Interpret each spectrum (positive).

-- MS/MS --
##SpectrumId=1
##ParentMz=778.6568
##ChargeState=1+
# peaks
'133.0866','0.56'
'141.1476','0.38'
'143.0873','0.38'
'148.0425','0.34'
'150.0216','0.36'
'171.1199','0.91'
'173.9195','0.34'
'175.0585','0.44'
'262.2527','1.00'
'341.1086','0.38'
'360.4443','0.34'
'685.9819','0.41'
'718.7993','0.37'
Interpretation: Probably HexCer 41:2;O2, C47H89NO8, as [M+H-H2O]+. Eluted at 26.6 min.

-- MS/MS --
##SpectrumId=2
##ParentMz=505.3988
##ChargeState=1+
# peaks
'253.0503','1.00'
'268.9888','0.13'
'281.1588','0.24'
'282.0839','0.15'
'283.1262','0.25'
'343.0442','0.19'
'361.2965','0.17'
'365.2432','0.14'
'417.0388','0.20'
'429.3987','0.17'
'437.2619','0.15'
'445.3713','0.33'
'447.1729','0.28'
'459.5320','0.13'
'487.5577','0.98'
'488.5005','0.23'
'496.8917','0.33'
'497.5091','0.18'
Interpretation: Best ion formula, uncertain: C30H53N2O4+. This scan alone may not settle the call. Eluted at 26.7 min.

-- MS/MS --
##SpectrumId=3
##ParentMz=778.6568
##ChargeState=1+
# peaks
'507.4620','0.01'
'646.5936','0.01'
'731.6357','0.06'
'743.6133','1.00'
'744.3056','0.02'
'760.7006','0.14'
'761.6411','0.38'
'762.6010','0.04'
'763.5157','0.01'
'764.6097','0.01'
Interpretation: Best ion formula, uncertain: C47H88NO7+. This scan alone may not settle the call. Eluted at 26.6 min.

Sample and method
Source: Homo sapiens
Instrument: LTQ Velos ETD
Material: cerebrospinal fluid
Clinical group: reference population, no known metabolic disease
Method: LC-MS/MS lipidomics, positive mode
Title: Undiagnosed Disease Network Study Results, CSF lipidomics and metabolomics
